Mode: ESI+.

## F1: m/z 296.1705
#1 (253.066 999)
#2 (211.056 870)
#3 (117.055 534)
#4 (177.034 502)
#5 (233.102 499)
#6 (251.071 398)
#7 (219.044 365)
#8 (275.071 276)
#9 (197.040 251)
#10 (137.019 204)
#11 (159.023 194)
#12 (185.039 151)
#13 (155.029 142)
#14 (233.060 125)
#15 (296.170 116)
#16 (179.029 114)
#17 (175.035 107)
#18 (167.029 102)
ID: Low-mass fragments fit 117.055 C5H9O3+. No formula scored well. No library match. RT = 2.3 min

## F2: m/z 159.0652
#1 (57.034 999) C3H5O+
#2 (159.065 997) precursor
#3 (125.003 213)
#4 (95.086 213)
#5 (117.055 193) C5H9O3+ (loss of C2H2O)
#6 (61.029 121) C2H5O2+ (loss of C5H6O2)
#7 (113.964 108)
#8 (106.992 107)
#9 (128.951 80)
#10 (99.044 80) C5H7O2+ (loss of C2H4O2)
#11 (72.081 75)
#12 (118.065 62)
#13 (112.076 55)
#14 (55.935 48)
#15 (114.091 46)
#16 (146.961 44)
#17 (131.974 42)
#18 (141.091 41)
ID: Tentative composition C7H11O4+. Possibly formed in the source. RT = 2.4 min

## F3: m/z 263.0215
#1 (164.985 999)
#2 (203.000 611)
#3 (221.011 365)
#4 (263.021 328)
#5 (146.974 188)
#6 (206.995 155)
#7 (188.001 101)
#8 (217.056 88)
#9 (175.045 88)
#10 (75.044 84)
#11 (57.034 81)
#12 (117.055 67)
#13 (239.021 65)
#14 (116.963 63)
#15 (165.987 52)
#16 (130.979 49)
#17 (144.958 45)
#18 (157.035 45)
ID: Likely iron adduct ion: FeC8H15O6+. RT = 2.4 min

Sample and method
Sample origin: Baboon
MS platform: Q Exactive
Preparation in this study: Polar C18 column, positive polarity, Q Exactive Plus, data-dependent MS2.
Study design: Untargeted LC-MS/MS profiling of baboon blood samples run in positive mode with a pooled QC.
Material: blood
Method: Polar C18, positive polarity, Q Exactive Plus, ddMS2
Study: UTEP Baboon Blood Polar-C18 Positive-Polarity QExactivePlus ddMS2
MassIVE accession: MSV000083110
